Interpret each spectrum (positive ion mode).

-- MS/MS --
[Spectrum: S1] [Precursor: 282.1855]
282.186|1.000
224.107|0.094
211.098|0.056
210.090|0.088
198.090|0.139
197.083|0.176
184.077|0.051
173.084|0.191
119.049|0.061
Likely formula C19H23NO ([M+H]+, ion C19H24NO+). Class: Quinolines and derivatives. (p = 0.90). Retention 7.9 min.
Peaks:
  282.186: C19H24NO+ (precursor)
  224.107: C15H14NO+ (loss of C4H10)
  197.083: C13H11NO+•
  184.077: C12H10NO+ (loss of C7H14)
  173.084: C11H11NO+•
  119.049: C8H7O+
Ranked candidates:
  CCCCC=CC=CCc1[nH]c2ccccc2c(=O)c1C as [M+H]+ (in silico) (0.16)
  1-hydroxy-3-methyl-2-[(E)-non-2-enyl]quinolin-4-one, CCCCCCC=CCc1c(C)c(=O)c2ccccc2n1O as [M+H-H2O]+ (0.04)
  something else (0.80)

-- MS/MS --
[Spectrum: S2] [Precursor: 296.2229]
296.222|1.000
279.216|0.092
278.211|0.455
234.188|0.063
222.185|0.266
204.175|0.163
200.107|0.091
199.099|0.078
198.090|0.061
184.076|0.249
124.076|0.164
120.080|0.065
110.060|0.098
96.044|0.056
Losses from the precursor: H2O to 278.211. Fragments with one fitting formula: 124.076 C7H10NO+, 120.080 C8H10N+, 110.060 C6H8NO+. Retention 8.4 min.

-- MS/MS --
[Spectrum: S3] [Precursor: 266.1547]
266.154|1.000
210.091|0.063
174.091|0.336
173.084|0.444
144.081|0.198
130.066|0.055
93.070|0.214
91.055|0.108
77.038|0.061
Likely formula C18H19NO ([M+H]+, ion C18H20NO+). Class: Quinolines and derivatives. (p = 0.87). Retention 8.4 min.
Peaks:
  266.154: C18H20NO+ (precursor)
  210.091: C14H12NO+ (loss of C4H8)
  174.091: C11H12NO+ (loss of C7H8)
  173.084: C11H11NO+•
  144.081: C10H10N+
  130.066: C9H8N+
  93.070: C7H9+
  91.055: C7H7+
  77.038: C6H5+

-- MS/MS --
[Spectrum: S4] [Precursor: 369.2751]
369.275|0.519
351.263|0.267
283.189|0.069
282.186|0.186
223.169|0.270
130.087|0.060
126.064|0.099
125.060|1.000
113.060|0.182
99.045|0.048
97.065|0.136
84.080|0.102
Likely formula C20H36N2O4 ([M+H]+, ion C20H37N2O4+). (p = 0.76). Retention 8.6 min.
Peaks:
  369.275: C20H37N2O4+ (precursor)
  223.169: C14H23O2+
  130.087: C6H12NO2+
  125.060: C7H9O2+
  113.060: C6H9O2+
  99.045: C5H7O2+
  97.065: C6H9O+
  84.080: C5H10N+

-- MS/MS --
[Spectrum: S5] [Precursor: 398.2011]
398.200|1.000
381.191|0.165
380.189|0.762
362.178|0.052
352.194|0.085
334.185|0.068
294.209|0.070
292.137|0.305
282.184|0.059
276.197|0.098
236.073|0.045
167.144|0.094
Losses from the precursor: H2O to 380.189, CH2O2 to 352.194. Fragments with one fitting formula: 167.144 C11H19O+. Ranked ion formulas (unconfirmed): C20H32NO5S+, score 0.40. Retention 9.0 min.

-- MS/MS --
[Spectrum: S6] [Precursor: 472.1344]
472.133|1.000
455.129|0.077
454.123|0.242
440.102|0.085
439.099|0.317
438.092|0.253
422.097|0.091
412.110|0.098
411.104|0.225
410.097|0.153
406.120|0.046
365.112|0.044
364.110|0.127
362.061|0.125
Losses from the precursor: H2O to 454.123. Ranked ion formulas (unconfirmed): C26H22N3O4S+, score 0.29. Retention 9.1 min.

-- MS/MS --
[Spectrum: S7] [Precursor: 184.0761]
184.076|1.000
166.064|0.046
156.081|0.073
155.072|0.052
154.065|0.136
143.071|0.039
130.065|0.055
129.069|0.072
Tentatively Phenoxazine, c1ccc2c(c1)Nc1ccccc1O2 or a related isomer (C12H9NO, [M+H]+). (p = 0.51). Retention 9.3 min.
Peaks:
  184.076: C12H10NO+ (precursor)
  156.081: C11H10N+ (loss of CO)
  155.072: C11H9N+•
  154.065: C11H8N+ (loss of CH2O)
  130.065: C9H8N+ (loss of C3H2O)
  129.069: C10H9+ (loss of C2HNO)
Ranked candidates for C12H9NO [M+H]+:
  Phenoxazine, c1ccc2c(c1)Nc1ccccc1O2 (0.47)
  something else (0.53)

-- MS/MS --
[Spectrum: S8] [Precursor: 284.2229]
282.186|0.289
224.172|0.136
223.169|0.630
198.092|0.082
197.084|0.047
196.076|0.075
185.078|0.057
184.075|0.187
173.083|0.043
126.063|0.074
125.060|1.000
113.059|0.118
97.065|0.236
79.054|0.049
Tentative composition C16H30NO3+. (p = 0.50). Retention 9.7 min.
Peaks:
  223.169: C14H23O2+ (loss of C2H7NO)
  125.060: C7H9O2+
  113.059: C6H9O2+
  97.065: C6H9O+
  79.054: C6H7+

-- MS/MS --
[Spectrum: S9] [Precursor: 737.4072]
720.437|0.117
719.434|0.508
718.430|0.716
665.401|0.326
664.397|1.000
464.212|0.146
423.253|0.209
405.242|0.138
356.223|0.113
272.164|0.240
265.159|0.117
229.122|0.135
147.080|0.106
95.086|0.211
Fragments with one fitting formula: 147.080 C10H11O+, 95.086 C7H11+. Retention 9.7 min.

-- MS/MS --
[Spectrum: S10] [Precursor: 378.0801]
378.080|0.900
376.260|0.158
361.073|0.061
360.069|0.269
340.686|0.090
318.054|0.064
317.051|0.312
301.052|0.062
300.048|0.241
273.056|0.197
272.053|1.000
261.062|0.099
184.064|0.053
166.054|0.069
Losses from the precursor: H2O to 360.069. Retention 9.7 min.

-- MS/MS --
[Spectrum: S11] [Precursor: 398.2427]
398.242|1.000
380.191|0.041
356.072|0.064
Ion formula C21H33N3NaO3+; adduct and structure open. This ion alone may not settle the call. Retention 9.8 min.

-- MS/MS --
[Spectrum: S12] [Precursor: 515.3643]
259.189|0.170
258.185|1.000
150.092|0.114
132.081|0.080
Tentative composition C34H47N2O2+. A better scan would help confirm this. (p = 0.79). Retention 9.8 min.
Peaks:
  258.185: C17H24NO+
  150.092: C9H12NO+
  132.081: C9H10N+

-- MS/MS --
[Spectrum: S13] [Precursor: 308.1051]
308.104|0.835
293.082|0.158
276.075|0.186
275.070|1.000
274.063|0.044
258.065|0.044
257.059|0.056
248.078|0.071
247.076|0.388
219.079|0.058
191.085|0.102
Ranked ion formulas (unconfirmed): C15H19NO4P+, score 0.67. If right, neutral C15H18NO4P, [M+H]+. Retention 9.9 min.

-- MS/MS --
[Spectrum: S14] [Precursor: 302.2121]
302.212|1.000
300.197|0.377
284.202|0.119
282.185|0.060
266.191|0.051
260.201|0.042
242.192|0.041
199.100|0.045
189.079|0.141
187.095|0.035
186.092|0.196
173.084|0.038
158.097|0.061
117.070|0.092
Likely formula C19H27NO2 ([M+H]+, ion C19H28NO2+). Class: Quinolines and derivatives. (p = 0.98). Retention 9.9 min.
Peaks:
  302.212: C19H28NO2+ (precursor)
  266.191: C19H24N+ (loss of 2 H2O)
  260.201: C17H26NO+ (loss of C2H2O)
  199.100: C13H13NO+•
  189.079: C11H11NO2+•
  186.092: C12H12NO+
  173.084: C11H11NO+•
  158.097: C11H12N+
  117.070: C9H9+
Ranked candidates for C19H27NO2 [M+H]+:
  1-hydroxy-3-methyl-2-nonylquinolin-4-one, CCCCCCCCCc1c(C)c(=O)c2ccccc2n1O (in silico) (0.06)
  1-hydroxy-2-methyl-3-nonylquinolin-4-one, CCCCCCCCCc1c(C)n(O)c2ccccc2c1=O (0.05)
  something else (0.89)

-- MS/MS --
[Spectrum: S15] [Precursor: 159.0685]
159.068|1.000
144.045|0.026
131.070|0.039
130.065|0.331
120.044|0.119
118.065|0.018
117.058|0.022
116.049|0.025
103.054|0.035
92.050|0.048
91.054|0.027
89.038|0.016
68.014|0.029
Fragments with one fitting formula: 130.065 C9H8N+, 118.065 C8H8N+, 92.050 C6H6N+, 91.054 C7H7+. Retention 10.1 min.

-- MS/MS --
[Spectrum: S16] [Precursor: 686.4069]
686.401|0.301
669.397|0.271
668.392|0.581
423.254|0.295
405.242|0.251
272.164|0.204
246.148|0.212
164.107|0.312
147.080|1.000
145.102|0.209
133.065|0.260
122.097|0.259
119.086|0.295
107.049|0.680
Fragments with one fitting formula: 164.107 C10H14NO+, 147.080 C10H11O+, 145.102 C11H13+, 122.097 C8H12N+, 119.086 C9H11+, 107.049 C7H7O+. Retention 10.3 min.

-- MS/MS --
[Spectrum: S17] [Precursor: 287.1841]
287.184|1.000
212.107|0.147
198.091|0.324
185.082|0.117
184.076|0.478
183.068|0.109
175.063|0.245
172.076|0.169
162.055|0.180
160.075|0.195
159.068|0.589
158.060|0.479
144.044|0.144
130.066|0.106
No annotation. Retention 10.4 min.

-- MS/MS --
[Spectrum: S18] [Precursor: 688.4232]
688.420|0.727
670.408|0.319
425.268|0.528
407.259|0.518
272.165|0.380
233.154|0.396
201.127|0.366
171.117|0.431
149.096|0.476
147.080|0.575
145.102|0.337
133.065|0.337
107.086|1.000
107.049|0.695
Tentative composition C42H58NO7+. (p = 0.70). Retention 10.5 min.
Peaks:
  688.420: C42H58NO7+ (precursor)
  425.268: C27H37O4+
  407.259: C27H35O3+
  272.165: C17H22NO2+
  233.154: C15H21O2+
  201.127: C14H17O+
  171.117: C13H15+
  149.096: C10H13O+
  147.080: C10H11O+
  145.102: C11H13+
  133.065: C9H9O+
  107.086: C8H11+
  107.049: C7H7O+

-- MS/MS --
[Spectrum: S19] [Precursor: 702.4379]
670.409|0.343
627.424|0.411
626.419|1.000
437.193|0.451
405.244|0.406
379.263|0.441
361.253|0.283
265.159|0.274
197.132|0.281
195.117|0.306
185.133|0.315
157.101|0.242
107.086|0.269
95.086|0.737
Losses from the precursor: CH4O to 670.409. Fragments with one fitting formula: 157.101 C12H13+, 107.086 C8H11+, 95.086 C7H11+. Ranked ion formulas (unconfirmed): C36H65NO10P+, score 0.08. Retention 10.7 min.

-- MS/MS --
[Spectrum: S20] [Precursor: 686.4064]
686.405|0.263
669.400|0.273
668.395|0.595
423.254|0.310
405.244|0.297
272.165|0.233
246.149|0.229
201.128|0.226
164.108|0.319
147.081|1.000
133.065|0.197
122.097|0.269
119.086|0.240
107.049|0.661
Losses from the precursor: H2O to 668.395. Ranked ion formulas (unconfirmed): C42H56NO7+, score 0.89. If right, neutral C42H55NO7, [M+H]+. If C42H56NO7+: fragment formulas: 668.395 C42H54NO6+, 423.254 C27H35O4+, 405.244 C27H33O3+, 272.165 C17H22NO2+, 246.149 C15H20NO2+, 201.128 C14H17O+, 164.108 C10H14NO+, 147.081 C10H11O+, 133.065 C9H9O+, 122.097 C8H12N+, 119.086 C9H11+, 107.049 C7H7O+. Retention 10.7 min.

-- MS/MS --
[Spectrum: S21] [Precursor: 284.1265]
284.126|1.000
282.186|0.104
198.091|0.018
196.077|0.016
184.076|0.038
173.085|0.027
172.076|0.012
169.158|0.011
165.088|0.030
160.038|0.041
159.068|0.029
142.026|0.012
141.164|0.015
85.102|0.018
Fragments with one fitting formula: 85.102 C6H13+. Retention 10.7 min.

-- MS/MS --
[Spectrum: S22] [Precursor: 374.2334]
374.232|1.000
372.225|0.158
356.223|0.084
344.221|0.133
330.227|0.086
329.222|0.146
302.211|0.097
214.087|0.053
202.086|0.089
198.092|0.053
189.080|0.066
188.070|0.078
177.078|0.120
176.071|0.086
Ion formula C22H32NO4+; adduct and structure open. A better scan would help confirm this. (p = 0.95). Retention 10.9 min.
Peaks:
  374.232: C22H32NO4+ (precursor)
  356.223: C22H30NO3+ (loss of H2O)
  344.221: C21H30NO3+ (loss of CH2O)
  302.211: C19H28NO2+ (loss of C3H4O2)
  214.087: C13H12NO2+
  202.086: C12H12NO2+
  198.092: C13H12NO+
  188.070: C11H10NO2+
  177.078: C10H11NO2+•
  176.071: C10H10NO2+

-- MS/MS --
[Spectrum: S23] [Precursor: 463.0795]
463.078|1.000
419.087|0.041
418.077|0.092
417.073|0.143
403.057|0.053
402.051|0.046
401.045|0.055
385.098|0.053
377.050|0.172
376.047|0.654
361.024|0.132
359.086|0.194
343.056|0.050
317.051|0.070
Losses from the precursor: CH2O2 to 417.073. Ranked ion formulas (unconfirmed): C18H20N2NaO9S+, score 0.11. Retention 11.0 min.

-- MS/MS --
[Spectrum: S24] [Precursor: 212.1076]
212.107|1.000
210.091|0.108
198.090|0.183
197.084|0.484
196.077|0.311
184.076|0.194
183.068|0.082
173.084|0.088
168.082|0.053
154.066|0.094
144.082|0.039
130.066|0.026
Losses from the precursor: C2H4 to 184.076. Fragments with one fitting formula: 130.066 C9H8N+. Retention 11.1 min.

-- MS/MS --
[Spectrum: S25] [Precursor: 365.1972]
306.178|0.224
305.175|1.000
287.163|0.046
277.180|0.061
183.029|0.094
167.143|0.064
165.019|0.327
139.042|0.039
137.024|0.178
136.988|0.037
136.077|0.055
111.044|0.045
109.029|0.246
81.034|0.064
Likely formula C20H28O6 ([M+H]+, ion C20H29O6+). (p = 0.89). Retention 11.2 min.
Peaks:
  305.175: C18H25O4+ (loss of C2H4O2)
  287.163: C18H23O3+ (loss of C2H6O3)
  277.180: C17H25O3+ (loss of C3H4O3)
  183.029: C8H7O5+
  167.143: C11H19O+
  165.019: C8H5O4+
  137.024: C7H5O3+
  111.044: C6H7O2+
  109.029: C6H5O2+
  81.034: C5H5O+

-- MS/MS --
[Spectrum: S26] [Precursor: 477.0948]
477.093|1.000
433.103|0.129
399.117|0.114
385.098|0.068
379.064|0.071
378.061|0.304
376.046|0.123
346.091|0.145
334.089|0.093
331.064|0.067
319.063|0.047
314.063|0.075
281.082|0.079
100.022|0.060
Tentative composition C25H21N2O4S2+. (p = 0.58). Retention 11.3 min.
Peaks:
  477.093: C25H21N2O4S2+ (precursor)
  433.103: C24H21N2O2S2+ (loss of CO2)
  399.117: C24H19N2O2S+ (loss of CH2O2S)
  378.061: C21H16NO2S2+ (loss of C4H5NO2)
  376.046: C21H14NO2S2+
  346.091: C21H16NO2S+
  334.089: C20H16NO2S+
  314.063: C20H12NOS+
  281.082: C17H13O4+
  100.022: C4H6NS+

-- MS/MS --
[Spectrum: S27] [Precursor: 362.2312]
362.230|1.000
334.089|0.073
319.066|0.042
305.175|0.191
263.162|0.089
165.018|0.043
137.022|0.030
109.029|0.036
Ion formula C19H33NNaO4+; adduct and structure open. This ion alone may not settle the call. Retention 11.4 min.

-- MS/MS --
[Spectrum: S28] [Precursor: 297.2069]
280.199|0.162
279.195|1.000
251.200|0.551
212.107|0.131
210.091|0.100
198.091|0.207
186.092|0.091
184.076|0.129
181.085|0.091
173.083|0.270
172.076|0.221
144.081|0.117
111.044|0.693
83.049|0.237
Likely formula C17H28O4 ([M+H]+, ion C17H29O4+). A better scan would help confirm this. (p = 0.87). Retention 11.4 min.
Peaks:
  279.195: C17H27O3+ (loss of H2O)
  251.200: C16H27O2+ (loss of CH2O2)
  181.085: C10H13O3+
  111.044: C6H7O2+
  83.049: C5H7O+

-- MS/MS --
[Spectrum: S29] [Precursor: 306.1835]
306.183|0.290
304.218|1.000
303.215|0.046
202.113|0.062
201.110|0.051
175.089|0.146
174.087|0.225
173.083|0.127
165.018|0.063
Ion formula C19H25NNaO+; adduct and structure open. This ion alone may not settle the call. Some main peaks are unassigned, so the spectrum may be mixed. Retention 11.5 min.

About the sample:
Source: Burkholderia
Acquired on: impact
Preparation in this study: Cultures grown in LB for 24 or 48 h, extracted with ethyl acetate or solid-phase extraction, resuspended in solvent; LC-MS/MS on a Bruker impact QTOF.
Run details: medium: LB; extract: ethyl acetate; strain: Burkholderia multivorans CF-1; time: 48 h
Study: Burkholderia trimethoprim LB
Keywords: Burkholderia, Trimethoprim
